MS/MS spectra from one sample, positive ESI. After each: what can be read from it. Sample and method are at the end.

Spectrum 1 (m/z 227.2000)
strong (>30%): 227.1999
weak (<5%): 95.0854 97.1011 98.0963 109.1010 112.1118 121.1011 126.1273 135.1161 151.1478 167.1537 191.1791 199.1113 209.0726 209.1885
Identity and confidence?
Ion C14H27O2+, likely [M+H]+ of C14H26O2; structure open. tR 1034 s.

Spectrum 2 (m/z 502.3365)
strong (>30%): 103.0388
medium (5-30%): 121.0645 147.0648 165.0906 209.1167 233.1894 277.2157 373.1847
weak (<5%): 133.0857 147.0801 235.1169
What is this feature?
[M+NH4]+ of C26H44O8; best candidate, uncertain: CC(C)(C)CC(C)(C)c1ccc(OCCOCCOCCOCCOCCOCC(=O)O)cc1. Class: Benzene and substituted derivatives. Confidence 0.68. tR 1036 s.
Annotated peaks: 103.0388: C4H7O3+ | 121.0645: C8H9O+ | 147.0648: C6H11O4+ | 147.0801: C10H11O+ | 165.0906: C10H13O2+ | 209.1167: C12H17O3+ | 233.1894: C16H25O+ | 277.2157: C18H29O2+ | 373.1847: C18H29O8+
Candidates for C26H44O8 [M+NH4]+, with the chance of each: CC(C)(C)CC(C)(C)c1ccc(OCCOCCOCCOCCOCCOCC(=O)O)cc1 0.68 | CCCCCC(C)(C)c1ccc(OCCOCCOCCOCCOCCOCC(=O)O)cc1 0.05 | CCCCCCCCc1ccc(OCCOCCOCCOCCOCCOCC(=O)O)cc1 0.04 | not listed 0.23

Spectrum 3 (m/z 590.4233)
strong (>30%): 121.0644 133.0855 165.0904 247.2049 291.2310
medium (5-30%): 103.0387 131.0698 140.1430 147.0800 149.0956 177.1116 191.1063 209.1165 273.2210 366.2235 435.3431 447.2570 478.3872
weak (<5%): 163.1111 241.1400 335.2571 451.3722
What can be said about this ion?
Tentatively CCCCCCCCCc1ccc(OCCOCCOCCOCCOCCOCCOCCOCCO)cc1 or a related isomer (C31H56O9, [M+NH4]+). Confidence 0.51. tR 1045 s.
Annotated peaks: 103.0387: C4H7O3+ | 121.0644: C8H9O+ | 131.0698: C6H11O3+ | 147.0800: C10H11O+ | 149.0956: C10H13O+ | 163.1111: C11H15O+ | 165.0904: C10H13O2+ | 191.1063: C12H15O2+ | 209.1165: C12H17O3+ | 247.2049: C17H27O+ | 273.2210: C19H29O+ | 291.2310: C19H31O2+ | 447.2570: C22H39O9+ | 478.3872: C29H52NO4+
Candidates for C31H56O9 [M+NH4]+, with the chance of each: CCCCCCCCCc1ccc(OCCOCCOCCOCCOCCOCCOCCOCCO)cc1 0.26 | CCCCCCC(C)(C)c1ccc(OCCOCCOCCOCCOCCOCCOCCOCCO)cc1 0.11 | not listed 0.63

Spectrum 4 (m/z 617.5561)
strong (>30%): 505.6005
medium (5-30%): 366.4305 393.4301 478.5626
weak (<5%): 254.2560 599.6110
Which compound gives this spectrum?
Reads as inorganic or metal-containing ion. Confidence 0.80. tR 1048 s.

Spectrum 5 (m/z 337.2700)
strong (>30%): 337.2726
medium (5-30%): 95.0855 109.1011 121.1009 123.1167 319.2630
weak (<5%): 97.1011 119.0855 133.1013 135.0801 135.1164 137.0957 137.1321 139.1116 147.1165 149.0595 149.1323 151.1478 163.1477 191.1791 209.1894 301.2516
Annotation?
Ion formula probably C21H37O3+. Confidence 0.79. tR 1052 s.
Annotated peaks: 95.0855: C7H11+ | 97.1011: C7H13+ | 109.1011: C8H13+ | 119.0855: C9H11+ | 121.1009: C9H13+ | 123.1167: C9H15+ | 133.1013: C10H13+ | 135.0801: C9H11O+ | 135.1164: C10H15+ | 137.0957: C9H13O+ | 137.1321: C10H17+ | 139.1116: C9H15O+ | 147.1165: C11H15+ | 149.0595: C9H9O2+ | 149.1323: C11H17+ | 151.1478: C11H19+ | 163.1477: C12H19+ | 191.1791: C14H23+ | 209.1894: C14H25O+ | 301.2516: C21H33O+ (2 H2O lost) | 319.2630: C21H35O2+ (H2O lost) | 337.2726: C21H37O3+ precursor

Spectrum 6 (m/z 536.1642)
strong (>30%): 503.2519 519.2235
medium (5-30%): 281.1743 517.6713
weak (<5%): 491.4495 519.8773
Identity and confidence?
Reads as siloxane background ion. A better scan would help confirm this. Confidence 0.93. tR 1055 s.

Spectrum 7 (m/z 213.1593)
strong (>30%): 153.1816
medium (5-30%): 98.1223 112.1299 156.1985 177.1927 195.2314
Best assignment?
Ion formula probably C11H21N2O2+. Some main peaks are unassigned, so the spectrum may be mixed. tR 1056 s.

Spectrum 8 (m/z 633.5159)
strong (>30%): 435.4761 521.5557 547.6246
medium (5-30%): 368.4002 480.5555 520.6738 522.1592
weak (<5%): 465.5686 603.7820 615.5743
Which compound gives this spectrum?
Reads as inorganic or metal-containing ion. A better scan would help confirm this. Confidence 0.76. tR 1060 s.

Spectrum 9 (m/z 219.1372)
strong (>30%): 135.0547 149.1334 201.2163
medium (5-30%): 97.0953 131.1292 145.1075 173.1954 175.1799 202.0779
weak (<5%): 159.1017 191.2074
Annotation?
Ion formula probably C14H19O2+. A better scan would help confirm this. Some main peaks are unassigned, so the spectrum may be mixed. tR 1062 s.

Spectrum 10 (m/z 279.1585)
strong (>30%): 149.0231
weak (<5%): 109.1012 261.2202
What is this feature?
Tentatively Dibutyl phthalate, CCCCOC(=O)c1ccccc1C(=O)OCCCC or a related isomer (C16H22O4, [M+H]+). Confidence 0.51. tR 1063 s.
Annotated peaks: 149.0231: C8H5O3+
Candidates for C16H22O4 [M+H]+, with the chance of each: Dibutyl phthalate, CCCCOC(=O)c1ccccc1C(=O)OCCCC 0.51 | Diisobutyl phthalate, CC(C)COC(=O)c1ccccc1C(=O)OCC(C)C 0.07 | MEHP, CCCCC(CC)COC(=O)c1ccccc1C(=O)O 0.05 | not listed 0.37

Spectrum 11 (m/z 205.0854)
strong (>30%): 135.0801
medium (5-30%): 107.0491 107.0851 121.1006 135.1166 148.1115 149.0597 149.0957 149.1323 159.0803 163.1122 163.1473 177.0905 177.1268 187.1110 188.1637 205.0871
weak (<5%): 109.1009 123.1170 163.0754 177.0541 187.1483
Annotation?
Ion formula probably C12H13O3+. Confidence 0.71. tR 1064 s.
Annotated peaks: 107.0491: C7H7O+ (C5H6O2 lost) | 107.0851: C8H11+ (C4H2O3 lost) | 121.1006: C9H13+ (C3O3 lost) | 135.0801: C9H11O+ (C3H2O2 lost) | 149.0597: C9H9O2+ (C3H4O lost) | 149.0957: C10H13O+ (C2O2 lost) | 159.0803: C11H11O+ (CH2O2 lost) | 163.0754: C10H11O2+ (C2H2O lost) | 177.0905: C11H13O2+ (CO lost) | 205.0871: C12H13O3+ precursor

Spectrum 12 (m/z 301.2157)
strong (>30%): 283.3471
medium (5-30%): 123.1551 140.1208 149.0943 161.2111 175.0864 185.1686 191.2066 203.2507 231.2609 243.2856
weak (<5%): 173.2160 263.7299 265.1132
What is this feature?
The ion is C20H29O2+. A better scan would help confirm this. Some main peaks are unassigned, so the spectrum may be mixed. tR 1065 s.

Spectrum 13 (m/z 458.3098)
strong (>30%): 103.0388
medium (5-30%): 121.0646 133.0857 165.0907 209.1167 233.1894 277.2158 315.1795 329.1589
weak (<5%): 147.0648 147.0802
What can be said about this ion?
Ion C24H44NO7+, likely [M+NH4]+ of C24H40O7; structure open. Class: Benzene and substituted derivatives. Confidence 0.89. tR 1070 s.
Annotated peaks: 103.0388: C4H7O3+ | 121.0646: C8H9O+ | 147.0802: C10H11O+ | 165.0907: C10H13O2+ | 209.1167: C12H17O3+ | 233.1894: C16H25O+ | 277.2158: C18H29O2+ | 315.1795: C16H27O6+ | 329.1589: C16H25O7+
Candidates for C24H40O7 [M+NH4]+, with the chance of each: CCCCCC(C)(C)c1ccc(OCCOCCOCCOCCOCC(=O)O)cc1 0.20 | CC(C)(C)CC(C)(C)c1ccc(OCCOCCOCCOCCOCC(=O)O)cc1 (in silico) 0.16 | not listed 0.64

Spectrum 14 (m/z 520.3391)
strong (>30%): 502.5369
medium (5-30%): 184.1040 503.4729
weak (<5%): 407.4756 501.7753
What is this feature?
The ion is C26H51NO7P+. A better scan would help confirm this. Some main peaks are unassigned, so the spectrum may be mixed. tR 1074 s.

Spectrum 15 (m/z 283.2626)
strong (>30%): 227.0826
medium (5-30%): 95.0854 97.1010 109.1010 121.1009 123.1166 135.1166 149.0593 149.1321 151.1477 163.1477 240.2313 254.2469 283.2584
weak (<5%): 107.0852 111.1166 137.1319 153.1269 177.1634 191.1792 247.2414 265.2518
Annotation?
Ion C18H35O2+, likely [M+H]+ of C18H34O2; structure open. tR 1081 s.

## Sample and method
Organism or sample type: Homo sapiens
MS platform: LTQ Orbitrap Velos
Preparation in this study: MPLEx chloroform/methanol extraction of cell monolayers; lipid (organic) phase analysed by LC-MS/MS on an LTQ Orbitrap Velos, positive mode, HSS T3 column.
Time: 12 h
Treatment: icMERS-CoV infection
Material: primary human airway epithelial cells
Method: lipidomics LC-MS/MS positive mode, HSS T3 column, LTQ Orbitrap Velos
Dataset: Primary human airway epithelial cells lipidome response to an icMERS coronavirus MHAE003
